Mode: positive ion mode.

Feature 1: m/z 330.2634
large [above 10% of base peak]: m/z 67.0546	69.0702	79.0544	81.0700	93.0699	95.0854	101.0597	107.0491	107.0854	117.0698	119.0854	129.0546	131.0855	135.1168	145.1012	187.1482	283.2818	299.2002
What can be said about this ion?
Tentative composition C18H36NO4+. Confidence 0.86. Retention 235 s.
Annotated peaks: m/z 67.0546 C5H7+; m/z 69.0702 C5H9+; m/z 79.0544 C6H7+; m/z 81.0700 C6H9+; m/z 93.0699 C7H9+; m/z 95.0854 C7H11+; m/z 101.0597 C5H9O2+; m/z 107.0491 C7H7O+; m/z 107.0854 C8H11+; m/z 117.0698 C9H9+; m/z 119.0854 C9H11+; m/z 129.0546 C6H9O3+; m/z 131.0855 C10H11+; m/z 135.1168 C10H15+; m/z 145.1012 C11H13+

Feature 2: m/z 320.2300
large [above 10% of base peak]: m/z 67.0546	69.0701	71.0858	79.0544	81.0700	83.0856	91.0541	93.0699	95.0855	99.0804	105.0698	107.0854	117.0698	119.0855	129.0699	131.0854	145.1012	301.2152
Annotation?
Composition C20H31O3+; not identified further. The selected precursor is its M+1 isotope peak. Confidence 0.93. Retention 235 s.

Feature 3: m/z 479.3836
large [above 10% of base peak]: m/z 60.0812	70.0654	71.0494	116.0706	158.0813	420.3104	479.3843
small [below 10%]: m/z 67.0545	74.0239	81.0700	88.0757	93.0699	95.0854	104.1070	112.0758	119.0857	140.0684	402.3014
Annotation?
Tentative composition C28H51N2O4+. Likely class: Carboxylic acids and derivatives. Confidence 0.79. Retention 235 s.
Annotated peaks: m/z 60.0812 C3H10N+; m/z 67.0545 C5H7+; m/z 70.0654 C4H8N+; m/z 71.0494 C4H7O+; m/z 74.0239 C2H4NO2+; m/z 81.0700 C6H9+; m/z 88.0757 C4H10NO+; m/z 93.0699 C7H9+; m/z 95.0854 C7H11+; m/z 104.1070 C5H14NO+; m/z 112.0758 C6H10NO+; m/z 116.0706 C5H10NO2+; m/z 119.0857 C9H11+; m/z 158.0813 C7H12NO3+; m/z 402.3014 C25H40NO3+ loss of C3H11NO; m/z 420.3104 C25H42NO4+ loss of C3H9N; m/z 479.3843 C28H51N2O4+ (precursor)

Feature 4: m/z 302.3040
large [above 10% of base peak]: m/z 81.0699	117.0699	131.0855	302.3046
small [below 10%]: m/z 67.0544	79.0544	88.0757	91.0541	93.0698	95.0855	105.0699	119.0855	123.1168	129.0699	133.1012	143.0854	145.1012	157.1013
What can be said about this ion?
Tentative composition C18H40NO2+. A better scan would help confirm this. Retention 235 s.

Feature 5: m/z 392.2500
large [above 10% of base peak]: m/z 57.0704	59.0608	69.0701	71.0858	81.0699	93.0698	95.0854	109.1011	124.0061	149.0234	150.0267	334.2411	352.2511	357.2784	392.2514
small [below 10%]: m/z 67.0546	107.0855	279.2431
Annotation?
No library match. No formula scored well. Low-mass fragments fit 109.1011 C8H13+, 107.0855 C8H11+, 95.0854 C7H11+, 93.0698 C7H9+, 81.0699 C6H9+, 71.0858 C5H11+, 69.0701 C5H9+, 67.0546 C5H7+, 59.0608 C2H7N2+, 57.0704 C4H9+. Retention 236 s.

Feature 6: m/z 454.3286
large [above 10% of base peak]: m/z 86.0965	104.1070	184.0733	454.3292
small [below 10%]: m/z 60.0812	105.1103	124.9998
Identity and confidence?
Probably LPC O-14:0, C22H48NO6P, as [M+H]+. Confidence 0.81. Retention 237 s.
Annotated peaks: m/z 86.0965 C5H12N+; m/z 104.1070 C5H14NO+; m/z 124.9998 C2H6O4P+; m/z 184.0733 C5H15NO4P+; m/z 454.3292 C22H49NO6P+ (precursor)

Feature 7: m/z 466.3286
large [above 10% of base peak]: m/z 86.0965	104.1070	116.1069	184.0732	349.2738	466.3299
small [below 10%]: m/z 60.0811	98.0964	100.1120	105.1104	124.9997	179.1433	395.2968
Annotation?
Tentatively the lipid LPC O-15:1 (C23H48NO6P, [M+H]+). Confidence 0.65. Retention 237 s.
Annotated peaks: m/z 86.0965 C5H12N+; m/z 98.0964 C6H12N+; m/z 104.1070 C5H14NO+; m/z 116.1069 C6H14NO+; m/z 124.9997 C2H6O4P+; m/z 184.0732 C5H15NO4P+; m/z 349.2738 C22H37O3+; m/z 466.3299 C23H49NO6P+ (precursor)

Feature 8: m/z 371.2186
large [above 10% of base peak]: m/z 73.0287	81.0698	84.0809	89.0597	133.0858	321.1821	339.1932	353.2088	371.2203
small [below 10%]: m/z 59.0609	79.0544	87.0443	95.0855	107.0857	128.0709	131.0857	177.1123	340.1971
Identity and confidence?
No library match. Ranked ion formulas (unconfirmed): C18H31N2O6+ (93% of fragment height). If right, neutral C18H30N2O6, [M+H]+. If C18H31N2O6+: fragment formulas: 353.2088 C18H29N2O5+, 339.1932 C17H27N2O5+, 321.1821 C17H25N2O4+, 177.1123 C8H17O4+, 133.0858 C6H13O3+, 131.0857 C10H11+, 128.0709 C6H10NO2+, 107.0857 C8H11+, 95.0855 C7H11+, 89.0597 C4H9O2+, 87.0443 C4H7O2+, 84.0809 C5H10N+, 81.0698 C6H9+, 79.0544 C6H7+, 73.0287 C3H5O2+, 59.0609 C2H7N2+. Losses from the precursor: H2O to 353.2088, CH4O to 339.1932. Retention 237 s.

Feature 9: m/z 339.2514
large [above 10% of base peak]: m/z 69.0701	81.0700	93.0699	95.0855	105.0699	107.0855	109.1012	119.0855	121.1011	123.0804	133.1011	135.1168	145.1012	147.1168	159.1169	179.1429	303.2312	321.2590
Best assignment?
Tentative composition C20H35O4+. Confidence 0.65. Retention 238 s.
Annotated peaks: m/z 69.0701 C5H9+; m/z 81.0700 C6H9+; m/z 93.0699 C7H9+; m/z 95.0855 C7H11+; m/z 105.0699 C8H9+; m/z 107.0855 C8H11+; m/z 109.1012 C8H13+; m/z 119.0855 C9H11+; m/z 121.1011 C9H13+; m/z 123.0804 C8H11O+; m/z 133.1011 C10H13+; m/z 135.1168 C10H15+; m/z 145.1012 C11H13+; m/z 147.1168 C11H15+; m/z 159.1169 C12H15+; m/z 179.1429 C12H19O+; m/z 303.2312 C20H31O2+ loss of 2 H2O

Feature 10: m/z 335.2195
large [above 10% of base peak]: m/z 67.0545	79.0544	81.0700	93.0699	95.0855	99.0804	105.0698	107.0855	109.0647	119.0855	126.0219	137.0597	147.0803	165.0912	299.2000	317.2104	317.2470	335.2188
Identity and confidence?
Tentative composition C18H32NaO4+. Another ion of the same compound would help confirm this. Confidence 0.82. Retention 239 s.
Annotated peaks: m/z 67.0545 C5H7+; m/z 79.0544 C6H7+; m/z 81.0700 C6H9+; m/z 93.0699 C7H9+; m/z 95.0855 C7H11+; m/z 99.0804 C6H11O+; m/z 105.0698 C8H9+; m/z 107.0855 C8H11+; m/z 109.0647 C7H9O+; m/z 119.0855 C9H11+; m/z 137.0597 C8H9O2+; m/z 147.0803 C10H11O+; m/z 165.0912 C10H13O2+; m/z 335.2188 C18H32NaO4+ (precursor)

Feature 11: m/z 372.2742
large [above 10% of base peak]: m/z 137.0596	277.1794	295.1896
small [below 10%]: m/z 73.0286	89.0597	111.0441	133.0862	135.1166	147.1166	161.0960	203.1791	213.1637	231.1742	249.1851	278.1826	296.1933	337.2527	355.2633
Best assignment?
Tentative composition C20H38NO5+. Confidence 0.62. Retention 241 s.
Annotated peaks: m/z 111.0441 C6H7O2+; m/z 137.0596 C8H9O2+; m/z 277.1794 C17H25O3+ loss of C3H13NO2; m/z 295.1896 C17H27O4+ loss of C3H11NO

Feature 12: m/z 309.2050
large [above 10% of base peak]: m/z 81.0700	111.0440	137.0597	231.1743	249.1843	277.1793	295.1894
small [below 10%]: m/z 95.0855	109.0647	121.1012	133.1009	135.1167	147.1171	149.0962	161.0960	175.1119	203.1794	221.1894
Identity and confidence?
C18H29O4+; most likely C18H28O4 as [M+H]+. No structure assigned. Confidence 0.80. Retention 242 s.
Annotated peaks: m/z 81.0700 C6H9+; m/z 95.0855 C7H11+; m/z 111.0440 C6H7O2+; m/z 121.1012 C9H13+; m/z 133.1009 C10H13+; m/z 135.1167 C10H15+; m/z 137.0597 C8H9O2+; m/z 147.1171 C11H15+; m/z 149.0962 C10H13O+; m/z 161.0960 C11H13O+; m/z 175.1119 C12H15O+; m/z 203.1794 C15H23+; m/z 231.1743 C16H23O+ loss of C2H6O3; m/z 249.1843 C16H25O2+ loss of C2H4O2; m/z 277.1793 C17H25O3+ loss of CH4O; m/z 295.1894 C17H27O4+ loss of CH2

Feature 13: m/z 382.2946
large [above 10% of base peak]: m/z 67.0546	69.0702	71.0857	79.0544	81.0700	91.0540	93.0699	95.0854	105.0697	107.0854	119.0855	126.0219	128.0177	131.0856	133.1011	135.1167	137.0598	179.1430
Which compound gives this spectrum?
C22H40NO4+; most likely C22H36O4 as [M+NH4]+. No structure assigned. A better scan would help confirm this. Confidence 0.83. Retention 244 s.
Annotated peaks: m/z 67.0546 C5H7+; m/z 69.0702 C5H9+; m/z 71.0857 C5H11+; m/z 79.0544 C6H7+; m/z 81.0700 C6H9+; m/z 91.0540 C7H7+; m/z 93.0699 C7H9+; m/z 95.0854 C7H11+; m/z 105.0697 C8H9+; m/z 107.0854 C8H11+; m/z 119.0855 C9H11+; m/z 131.0856 C10H11+; m/z 133.1011 C10H13+; m/z 135.1167 C10H15+; m/z 137.0598 C8H9O2+; m/z 179.1430 C12H19O+

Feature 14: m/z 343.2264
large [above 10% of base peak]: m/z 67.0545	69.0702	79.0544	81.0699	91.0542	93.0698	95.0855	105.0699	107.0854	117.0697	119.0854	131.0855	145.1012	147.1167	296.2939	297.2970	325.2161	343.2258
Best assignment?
[M+H-H2O]+ of C22H32O4, probably Iloprost, CC#CCC(C)C(O)C=CC1C(O)CC2CC(=CCCCC(=O)O)CC21. Confidence 0.78. Retention 245 s.
Possible structures for C22H32O4 [M+H-H2O]+ (probability): Iloprost, CC#CCC(C)C(O)C=CC1C(O)CC2CC(=CCCCC(=O)O)CC21 78%; other 22%
Annotated peaks: m/z 67.0545 C5H7+; m/z 69.0702 C5H9+; m/z 79.0544 C6H7+; m/z 81.0699 C6H9+ from *C(C)CC#CC; m/z 91.0542 C7H7+; m/z 93.0698 C7H9+; m/z 95.0855 C7H11+; m/z 105.0699 C8H9+; m/z 107.0854 C8H11+; m/z 117.0697 C9H9+; m/z 119.0854 C9H11+; m/z 131.0855 C10H11+; m/z 145.1012 C11H13+; m/z 147.1167 C11H15+; m/z 325.2161 C22H29O2+ loss of H2O; m/z 343.2258 C22H31O3+ (precursor)

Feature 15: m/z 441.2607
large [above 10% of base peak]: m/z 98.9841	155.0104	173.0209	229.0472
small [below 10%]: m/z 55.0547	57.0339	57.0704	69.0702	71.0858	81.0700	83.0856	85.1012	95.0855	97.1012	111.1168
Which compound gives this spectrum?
Tentatively the lipid LPG O-14:1 (C20H41O8P, [M+H]+). Confidence 0.64. Retention 245 s.
Annotated peaks: m/z 57.0339 C3H5O+; m/z 57.0704 C4H9+; m/z 69.0702 C5H9+; m/z 83.0856 C6H11+; m/z 97.1012 C7H13+; m/z 98.9841 H4O4P+; m/z 155.0104 C3H8O5P+; m/z 173.0209 C3H10O6P+; m/z 229.0472 C6H14O7P+

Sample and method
Source given for the study: environmental samples
Mass spectrometer: Q Exactive
Preparation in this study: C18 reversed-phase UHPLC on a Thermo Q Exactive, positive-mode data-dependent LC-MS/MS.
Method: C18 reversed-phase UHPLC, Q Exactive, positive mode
Project: EMP 500 Metabolomics
